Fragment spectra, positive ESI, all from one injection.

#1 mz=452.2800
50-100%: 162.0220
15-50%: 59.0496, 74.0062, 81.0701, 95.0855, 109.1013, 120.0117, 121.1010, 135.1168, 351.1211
[M+H]+ of C25H41NO4S; best candidate, uncertain: CC(=O)NC(CS(=O)CC=C(C)CCC=C(C)CCC=C(C)CCC=C(C)C)C(=O)O. RT = 321 s.
Assigned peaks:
59.0496 = C3H7O+
74.0062 = C2H4NS+
81.0701 = C6H9+
95.0855 = C7H11+
109.1013 = C8H13+
120.0117 = C3H6NO2S+
121.1010 = C9H13+
135.1168 = C10H15+
162.0220 = C5H8NO3S+
Possible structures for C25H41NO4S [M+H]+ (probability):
0.50 CC(=O)NC(CS(=O)CC=C(C)CCC=C(C)CCC=C(C)CCC=C(C)C)C(=O)O
0.50 not listed

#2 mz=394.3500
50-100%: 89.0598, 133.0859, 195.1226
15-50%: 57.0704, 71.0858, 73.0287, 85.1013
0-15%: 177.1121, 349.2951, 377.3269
Ion formula probably C21H48NO5+. A better scan would help confirm this. RT = 333 s.
Assigned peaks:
57.0704 = C4H9+
71.0858 = C5H11+
73.0287 = C3H5O2+
85.1013 = C6H13+
195.1226 = C8H19O5+
349.2951 = C19H41O5+
377.3269 = C21H45O5+
Possible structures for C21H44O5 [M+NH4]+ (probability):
0.24 2-[2-[2-(2-tridecoxyethoxy)ethoxy]ethoxy]ethanol, CCCCCCCCCCCCCOCCOCCOCCOCCO
0.76 not listed

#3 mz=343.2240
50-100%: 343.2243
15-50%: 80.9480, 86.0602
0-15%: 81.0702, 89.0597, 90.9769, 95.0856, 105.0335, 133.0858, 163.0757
By mass alone: 95.0856 C7H11+, 89.0597 C4H9O2+, 86.0602 C4H8NO+, 81.0702 C6H9+. Commonly read as 89.0597 (polyethylene glycol unit), though other structures fit. RT = 330 s

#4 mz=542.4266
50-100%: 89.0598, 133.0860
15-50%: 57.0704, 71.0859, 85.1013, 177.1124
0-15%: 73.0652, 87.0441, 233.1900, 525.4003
Tentatively CCCCCCCCCCCOCCOCCOCCOCCOCCOCCOCCOCCO or a related isomer (C27H56O9, [M+NH4]+). Likely class: Organooxygen compounds. RT = 322 s.
Assigned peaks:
57.0704 = C4H9+
71.0859 = C5H11+
73.0652 = C4H9O+
85.1013 = C6H13+
87.0441 = C4H7O2+
89.0598 = C4H9O2+
133.0860 = C6H13O3+
177.1124 = C8H17O4+
233.1900 = C16H25O+
525.4003 = C27H57O9+
Possible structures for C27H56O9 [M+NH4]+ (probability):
0.60 CCCCCCCCCCCOCCOCCOCCOCCOCCOCCOCCOCCO
0.40 not listed

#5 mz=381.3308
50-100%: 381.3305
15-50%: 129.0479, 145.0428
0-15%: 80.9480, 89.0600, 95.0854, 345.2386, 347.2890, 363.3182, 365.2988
By mass alone: 95.0854 C7H11+, 89.0600 C4H9O2+. RT = 325 s

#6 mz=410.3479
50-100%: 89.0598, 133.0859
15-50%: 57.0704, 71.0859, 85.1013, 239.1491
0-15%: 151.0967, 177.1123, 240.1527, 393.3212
Tentatively 2-[2-[2-[2-(2-undecoxyethoxy)ethoxy]ethoxy]ethoxy]ethanol, CCCCCCCCCCCOCCOCCOCCOCCOCCO or a related isomer (C21H44O6, [M+NH4]+). RT = 323 s.
Assigned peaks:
57.0704 = C4H9+
71.0859 = C5H11+
85.1013 = C6H13+
151.0967 = C6H15O4+
239.1491 = C10H23O6+
393.3212 = C21H45O6+
Possible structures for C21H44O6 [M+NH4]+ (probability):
0.57 2-[2-[2-[2-(2-undecoxyethoxy)ethoxy]ethoxy]ethoxy]ethanol, CCCCCCCCCCCOCCOCCOCCOCCOCCO
0.06 CC(C)CCCCCCCCOCCOCCOCCOCCOCCO
0.05 CCCCCCCC(C)CCOCCOCCOCCOCCOCCO
0.05 CCC(C)CCCCCCCOCCOCCOCCOCCOCCO
0.27 not listed

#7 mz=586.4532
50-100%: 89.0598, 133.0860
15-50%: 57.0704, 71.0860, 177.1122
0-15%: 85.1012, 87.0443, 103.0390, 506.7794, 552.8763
Tentatively CCCCCCCCCCCOCCOCCOCCOCCOCCOCCOCCOCCOCCO or a related isomer (C29H60O10, [M+NH4]+). Likely class: Organooxygen compounds. RT = 322 s.
Assigned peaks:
57.0704 = C4H9+
71.0860 = C5H11+
85.1012 = C6H13+
87.0443 = C4H7O2+
89.0598 = C4H9O2+
103.0390 = C4H7O3+
133.0860 = C6H13O3+
177.1122 = C8H17O4+
Possible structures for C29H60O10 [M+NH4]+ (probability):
0.52 CCCCCCCCCCCOCCOCCOCCOCCOCCOCCOCCOCCOCCO
0.48 not listed

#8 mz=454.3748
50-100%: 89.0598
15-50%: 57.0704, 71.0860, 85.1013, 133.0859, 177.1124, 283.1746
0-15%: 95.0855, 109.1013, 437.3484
Tentatively CCCCCCCCCCCOCCOCCOCCOCCOCCOCCO or a related isomer (C23H48O7, [M+NH4]+). RT = 323 s.
Assigned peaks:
57.0704 = C4H9+
71.0860 = C5H11+
85.1013 = C6H13+
89.0598 = C4H9O2+
95.0855 = C7H11+
109.1013 = C8H13+
133.0859 = C6H13O3+
177.1124 = C8H17O4+
283.1746 = C12H27O7+
437.3484 = C23H49O7+
Possible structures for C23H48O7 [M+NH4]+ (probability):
0.61 CCCCCCCCCCCOCCOCCOCCOCCOCCOCCO
0.39 not listed

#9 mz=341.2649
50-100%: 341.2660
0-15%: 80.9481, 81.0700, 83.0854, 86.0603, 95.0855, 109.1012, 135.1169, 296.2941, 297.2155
Ion formula C18H38NaO4+; adduct and structure open. Another ion of the same compound would help confirm this. RT = 331 s

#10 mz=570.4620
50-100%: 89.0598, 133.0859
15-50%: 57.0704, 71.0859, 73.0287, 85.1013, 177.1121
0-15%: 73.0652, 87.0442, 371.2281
Tentatively CCCCCCCCCCCCCOCCOCCOCCOCCOCCOCCOCCOCCO or a related isomer (C29H60O9, [M+NH4]+). Likely class: Organooxygen compounds. RT = 332 s.
Assigned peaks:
57.0704 = C4H9+
71.0859 = C5H11+
73.0287 = C3H5O2+
73.0652 = C4H9O+
85.1013 = C6H13+
87.0442 = C4H7O2+
89.0598 = C4H9O2+
133.0859 = C6H13O3+
177.1121 = C8H17O4+
371.2281 = C16H35O9+
Possible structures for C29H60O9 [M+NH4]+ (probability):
0.41 CCCCCCCCCCCCCOCCOCCOCCOCCOCCOCCOCCOCCO
0.10 CC(C)CCCCCCCCCCOCCOCCOCCOCCOCCOCCOCCOCCO
0.49 not listed

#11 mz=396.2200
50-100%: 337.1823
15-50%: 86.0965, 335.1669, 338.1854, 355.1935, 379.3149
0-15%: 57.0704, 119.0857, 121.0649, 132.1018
By mass alone: 119.0857 C9H11+, 86.0965 C5H12N+, 57.0704 C4H9+. Commonly read as 86.0965 (leucine or isoleucine immonium), though other structures fit. RT = 326 s

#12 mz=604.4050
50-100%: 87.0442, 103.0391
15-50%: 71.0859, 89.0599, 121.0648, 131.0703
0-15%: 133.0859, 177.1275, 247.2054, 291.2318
Tentatively CCCCCCCCCc1ccc(OCCOCCOCCOCCOCCOCCOCCOCC(=O)O)cc1 or a related isomer (C31H54O10, [M+NH4]+). Likely class: Phenol ethers. RT = 323 s.
Assigned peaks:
71.0859 = C5H11+
87.0442 = C4H7O2+
89.0599 = C4H9O2+
103.0391 = C4H7O3+
121.0648 = C8H9O+
131.0703 = C6H11O3+
133.0859 = C6H13O3+
177.1275 = C12H17O+
247.2054 = C17H27O+
291.2318 = C19H31O2+
Possible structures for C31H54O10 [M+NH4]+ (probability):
0.39 CCCCCCCCCc1ccc(OCCOCCOCCOCCOCCOCCOCCOCC(=O)O)cc1
0.05 CCC(C)CCC(CC)c1ccc(OCCOCCOCCOCCOCCOCCOCCOCC(=O)O)cc1
0.03 CCCCCCC(C)(C)c1ccc(OCCOCCOCCOCCOCCOCCOCCOCC(=O)O)cc1 (in silico)
0.53 not listed

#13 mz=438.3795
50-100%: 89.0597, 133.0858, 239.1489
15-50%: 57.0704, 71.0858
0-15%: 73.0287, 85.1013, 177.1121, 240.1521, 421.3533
Ion C23H52NO6+, likely [M+NH4]+ of C23H48O6; structure open. Likely class: Organooxygen compounds. RT = 334 s.
Assigned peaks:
57.0704 = C4H9+
71.0858 = C5H11+
73.0287 = C3H5O2+
85.1013 = C6H13+
239.1489 = C10H23O6+
421.3533 = C23H49O6+
Possible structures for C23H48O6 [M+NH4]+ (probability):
0.13 2-[2-[2-[2-(2-tridecoxyethoxy)ethoxy]ethoxy]ethoxy]ethanol, CCCCCCCCCCCCCOCCOCCOCCOCCOCCO
0.08 CCCCCCCCCCCC(C)OCCOCCOCCOCCOCCO (in silico)
0.03 CCCCCCCC(CCCCC)OCCOCCOCCOCCOCCO
0.76 not listed

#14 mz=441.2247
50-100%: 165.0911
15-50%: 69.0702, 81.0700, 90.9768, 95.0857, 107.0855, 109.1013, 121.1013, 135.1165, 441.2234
Ion formula probably C24H34NaO6+. Another ion of the same compound would help confirm this. RT = 320 s.
Assigned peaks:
69.0702 = C5H9+
81.0700 = C6H9+
95.0857 = C7H11+
107.0855 = C8H11+
109.1013 = C8H13+
121.1013 = C9H13+
135.1165 = C10H15+
165.0911 = C10H13O2+
441.2234 = C24H34NaO6+ (precursor)

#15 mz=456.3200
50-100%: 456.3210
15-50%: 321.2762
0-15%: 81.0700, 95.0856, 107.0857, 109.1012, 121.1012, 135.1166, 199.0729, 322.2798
By mass alone: 121.1012 C9H13+, 109.1012 C8H13+, 107.0857 C8H11+, 95.0856 C7H11+, 81.0700 C6H9+. RT = 330 s

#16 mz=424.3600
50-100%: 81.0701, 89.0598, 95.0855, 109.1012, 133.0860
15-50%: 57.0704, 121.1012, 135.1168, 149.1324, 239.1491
Tentatively Laureth-5, CCCCCCCCCCCCOCCOCCOCCOCCOCCO or a related isomer (C22H46O6, [M+NH4]+). A better scan would help confirm this. RT = 331 s.
Assigned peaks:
57.0704 = C4H9+
81.0701 = C6H9+
95.0855 = C7H11+
109.1012 = C8H13+
121.1012 = C9H13+
135.1168 = C10H15+
149.1324 = C11H17+
239.1491 = C10H23O6+
Possible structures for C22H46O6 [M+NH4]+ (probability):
0.31 Laureth-5, CCCCCCCCCCCCOCCOCCOCCOCCOCCO
0.10 CCCCCCCCCCC(C)OCCOCCOCCOCCOCCO
0.06 CCCCCCCCCC(CC)OCCOCCOCCOCCOCCO
0.03 CCCCCCCC(CCCC)OCCOCCOCCOCCOCCO
0.50 not listed

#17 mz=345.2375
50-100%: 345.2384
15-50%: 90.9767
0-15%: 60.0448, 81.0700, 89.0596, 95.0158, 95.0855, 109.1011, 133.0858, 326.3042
Ion formula probably C20H34NaO3+. A better scan would help confirm this. RT = 326 s

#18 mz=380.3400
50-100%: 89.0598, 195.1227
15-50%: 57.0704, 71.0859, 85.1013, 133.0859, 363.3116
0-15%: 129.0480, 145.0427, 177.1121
By mass alone: 89.0598 C4H9O2+, 85.1013 C6H13+, 71.0859 C5H11+, 57.0704 C4H9+. Commonly read as 89.0598 (polyethylene glycol unit), though other structures fit. RT = 329 s

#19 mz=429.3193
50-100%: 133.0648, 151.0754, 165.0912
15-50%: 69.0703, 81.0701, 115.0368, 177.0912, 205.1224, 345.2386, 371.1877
By mass alone: 81.0701 C6H9+, 69.0703 C5H9+. RT = 325 s

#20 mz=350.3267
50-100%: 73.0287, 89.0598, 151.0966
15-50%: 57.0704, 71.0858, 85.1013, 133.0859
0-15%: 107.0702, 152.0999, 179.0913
Tentatively 2-[2-(2-tridecoxyethoxy)ethoxy]ethanol, CCCCCCCCCCCCCOCCOCCOCCO or a related isomer (C19H40O4, [M+NH4]+). Likely class: Organooxygen compounds. RT = 334 s.
Assigned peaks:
57.0704 = C4H9+
71.0858 = C5H11+
73.0287 = C3H5O2+
85.1013 = C6H13+
107.0702 = C4H11O3+
151.0966 = C6H15O4+
Possible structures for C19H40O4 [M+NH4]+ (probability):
0.64 2-[2-(2-tridecoxyethoxy)ethoxy]ethanol, CCCCCCCCCCCCCOCCOCCOCCO
0.03 2-[2-[2-(11-methyldodecoxy)ethoxy]ethoxy]ethanol, CC(C)CCCCCCCCCCOCCOCCOCCO
0.33 not listed

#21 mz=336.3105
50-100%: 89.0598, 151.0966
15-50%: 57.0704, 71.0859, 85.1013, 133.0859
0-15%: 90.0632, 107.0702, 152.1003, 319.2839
Likely Triethylene Glycol Monododecyl Ether, CCCCCCCCCCCCOCCOCCOCCO or a close isomer (C18H38O4, [M+NH4]+). Likely class: Organooxygen compounds. RT = 329 s.
Assigned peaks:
57.0704 = C4H9+
71.0859 = C5H11+
85.1013 = C6H13+
107.0702 = C4H11O3+
151.0966 = C6H15O4+
319.2839 = C18H39O4+
Possible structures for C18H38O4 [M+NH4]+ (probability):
0.79 Triethylene Glycol Monododecyl Ether, CCCCCCCCCCCCOCCOCCOCCO
0.03 2-[2-[2-(10-methylundecoxy)ethoxy]ethoxy]ethanol, CC(C)CCCCCCCCCOCCOCCOCCO
0.18 not listed

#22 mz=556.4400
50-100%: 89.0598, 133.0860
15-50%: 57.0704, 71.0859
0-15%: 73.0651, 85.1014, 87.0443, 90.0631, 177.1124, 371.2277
Likely Octaethylene glycol monododecyl ether, CCCCCCCCCCCCOCCOCCOCCOCCOCCOCCOCCOCCO or a close isomer (C28H58O9, [M+NH4]+). Likely class: Organooxygen compounds. RT = 328 s.
Assigned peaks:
57.0704 = C4H9+
71.0859 = C5H11+
73.0651 = C4H9O+
85.1014 = C6H13+
87.0443 = C4H7O2+
89.0598 = C4H9O2+
133.0860 = C6H13O3+
177.1124 = C8H17O4+
371.2277 = C16H35O9+
Possible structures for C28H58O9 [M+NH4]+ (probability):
0.74 Octaethylene glycol monododecyl ether, CCCCCCCCCCCCOCCOCCOCCOCCOCCOCCOCCOCCO
0.26 not listed

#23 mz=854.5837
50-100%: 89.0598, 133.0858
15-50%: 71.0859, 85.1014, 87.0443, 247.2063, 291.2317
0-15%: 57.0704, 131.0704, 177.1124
Tentatively CCCCCCCCCc1ccc(OCCOCCOCCOCCOCCOCCOCCOCCOCCOCCOCCOCCOCCOCCO)cc1 or a related isomer (C43H80O15, [M+NH4]+). Likely class: Phenol ethers. RT = 322 s.
Assigned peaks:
57.0704 = C4H9+
71.0859 = C5H11+
85.1014 = C6H13+
87.0443 = C4H7O2+
89.0598 = C4H9O2+
131.0704 = C6H11O3+
133.0858 = C6H13O3+
177.1124 = C8H17O4+
247.2063 = C17H27O+
291.2317 = C19H31O2+
Possible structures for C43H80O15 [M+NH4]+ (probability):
0.33 CCCCCCCCCc1ccc(OCCOCCOCCOCCOCCOCCOCCOCCOCCOCCOCCOCCOCCOCCO)cc1
0.06 CCC(C)CCC(CC)c1ccc(OCCOCCOCCOCCOCCOCCOCCOCCOCCOCCOCCOCCOCCOCCO)cc1
0.04 CCCCCCC(C)(C)c1ccc(OCCOCCOCCOCCOCCOCCOCCOCCOCCOCCOCCOCCOCCOCCO)cc1
0.57 not listed

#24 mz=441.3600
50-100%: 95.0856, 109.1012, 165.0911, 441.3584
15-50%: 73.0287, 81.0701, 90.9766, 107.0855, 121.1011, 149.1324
By mass alone: 149.1324 C11H17+, 121.1011 C9H13+, 109.1012 C8H13+, 107.0855 C8H11+, 95.0856 C7H11+, 81.0701 C6H9+, 73.0287 C3H5O2+. RT = 322 s

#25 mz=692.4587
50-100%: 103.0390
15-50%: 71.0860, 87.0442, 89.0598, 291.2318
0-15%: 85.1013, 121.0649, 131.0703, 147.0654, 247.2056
Tentatively CCCCCCCCCc1ccc(OCCOCCOCCOCCOCCOCCOCCOCCOCCOCC(=O)O)cc1 or a related isomer (C35H62O12, [M+NH4]+). RT = 324 s.
Assigned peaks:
71.0860 = C5H11+
85.1013 = C6H13+
87.0442 = C4H7O2+
89.0598 = C4H9O2+
103.0390 = C4H7O3+
121.0649 = C8H9O+
131.0703 = C6H11O3+
147.0654 = C6H11O4+
247.2056 = C17H27O+
291.2318 = C19H31O2+
Possible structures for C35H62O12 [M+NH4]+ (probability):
0.42 CCCCCCCCCc1ccc(OCCOCCOCCOCCOCCOCCOCCOCCOCCOCC(=O)O)cc1
0.06 CCC(C)CCC(CC)c1ccc(OCCOCCOCCOCCOCCOCCOCCOCCOCCOCC(=O)O)cc1
0.52 not listed

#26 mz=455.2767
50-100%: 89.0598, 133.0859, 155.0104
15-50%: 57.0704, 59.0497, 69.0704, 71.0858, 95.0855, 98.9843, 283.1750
Tentatively the lipid LPG O-15:1 (C21H43O8P, [M+H]+). RT = 320 s.
Assigned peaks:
57.0704 = C4H9+
59.0497 = C3H7O+
69.0704 = C5H9+
71.0858 = C5H11+
89.0598 = C4H9O2+
95.0855 = C7H11+
98.9843 = H4O4P+
133.0859 = C6H13O3+
155.0104 = C3H8O5P+

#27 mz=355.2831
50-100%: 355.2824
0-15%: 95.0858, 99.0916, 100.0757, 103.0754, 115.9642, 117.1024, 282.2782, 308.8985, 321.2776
Ion formula probably C21H39O4+. A better scan would help confirm this. RT = 334 s

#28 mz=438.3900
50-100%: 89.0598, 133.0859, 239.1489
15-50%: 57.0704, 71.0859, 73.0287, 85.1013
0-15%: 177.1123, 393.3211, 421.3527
By mass alone: 89.0598 C4H9O2+, 85.1013 C6H13+, 73.0287 C3H5O2+, 71.0859 C5H11+, 57.0704 C4H9+. Commonly read as 89.0598 (polyethylene glycol unit), though other structures fit. RT = 332 s

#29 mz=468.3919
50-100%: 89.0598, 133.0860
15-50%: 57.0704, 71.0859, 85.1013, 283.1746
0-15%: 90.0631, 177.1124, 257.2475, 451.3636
Tentatively Hexaethylene glycol monododecyl ether, CCCCCCCCCCCCOCCOCCOCCOCCOCCOCCO or a related isomer (C24H50O7, [M+NH4]+). Likely class: Organooxygen compounds. RT = 329 s.
Assigned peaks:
57.0704 = C4H9+
71.0859 = C5H11+
85.1013 = C6H13+
257.2475 = C16H33O2+
283.1746 = C12H27O7+
451.3636 = C24H51O7+
Possible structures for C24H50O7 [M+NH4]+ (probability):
0.57 Hexaethylene glycol monododecyl ether, CCCCCCCCCCCCOCCOCCOCCOCCOCCOCCO
0.43 not listed

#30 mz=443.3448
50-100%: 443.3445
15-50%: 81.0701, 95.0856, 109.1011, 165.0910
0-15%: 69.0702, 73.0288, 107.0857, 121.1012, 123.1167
By mass alone: 123.1167 C9H15+, 121.1012 C9H13+, 109.1011 C8H13+, 107.0857 C8H11+, 95.0856 C7H11+, 81.0701 C6H9+, 73.0288 C3H5O2+, 69.0702 C5H9+. Ranked ion formulas (unconfirmed): C24H47N2O5+ (score 0.17, explains 93%). RT = 332 s

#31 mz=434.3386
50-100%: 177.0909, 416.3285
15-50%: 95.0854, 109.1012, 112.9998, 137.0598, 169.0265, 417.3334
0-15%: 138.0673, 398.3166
Precursor loses H2O to 416.3285, 2 H2O to 398.3166. Ranked ion formulas (unconfirmed): C25H44N3O3+ (score 0.76, explains 94%). If right, neutral C25H43N3O3, [M+H]+. Assuming C25H44N3O3+: assigned ions: 416.3285 C25H42N3O2+, 398.3166 C25H40N3O+, 177.0909 C11H13O2+, 137.0598 C8H9O2+, 109.1012 C8H13+, 95.0854 C7H11+. RT = 331 s

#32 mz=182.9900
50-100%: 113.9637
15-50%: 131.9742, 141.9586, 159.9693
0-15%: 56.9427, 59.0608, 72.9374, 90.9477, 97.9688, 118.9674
Reads as inorganic or metal-containing ion. RT = 324 s

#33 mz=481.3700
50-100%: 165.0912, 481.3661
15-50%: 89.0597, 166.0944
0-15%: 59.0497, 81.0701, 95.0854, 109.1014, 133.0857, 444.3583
By mass alone: 109.1014 C8H13+, 95.0854 C7H11+, 89.0597 C4H9O2+, 81.0701 C6H9+, 59.0497 C3H7O+. Commonly read as 89.0597 (polyethylene glycol unit), though other structures fit. RT = 327 s

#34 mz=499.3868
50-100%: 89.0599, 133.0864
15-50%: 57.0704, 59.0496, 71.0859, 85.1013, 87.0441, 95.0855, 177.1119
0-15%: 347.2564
By mass alone: 133.0864 C6H13O3+, 95.0855 C7H11+, 89.0599 C4H9O2+, 87.0441 C4H7O2+, 85.1013 C6H13+, 71.0859 C5H11+, 59.0496 C3H7O+, 57.0704 C4H9+. Commonly read as 133.0864 (polyethylene glycol unit), 89.0599 (polyethylene glycol unit), though other structures fit. RT = 324 s

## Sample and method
Organism or sample type: Mus musculus
Mass spectrometer: Q Exactive
Preparation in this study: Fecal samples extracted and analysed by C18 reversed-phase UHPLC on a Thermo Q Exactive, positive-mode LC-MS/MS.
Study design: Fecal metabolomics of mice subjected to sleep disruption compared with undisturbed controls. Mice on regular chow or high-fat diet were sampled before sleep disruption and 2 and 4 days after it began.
Method: C18 RP UHPLC, Q Exactive, positive mode
Medium: high-fat diet
Strain: C57BL/6N
Treatment: sleep disruption
Latitude and longitude as deposited: 42.06 N, 87.67 W
Time: before sleep disruption
Material: feces
Dataset: ONR MouseStudy
Keywords: Sleep Disruption
Accession: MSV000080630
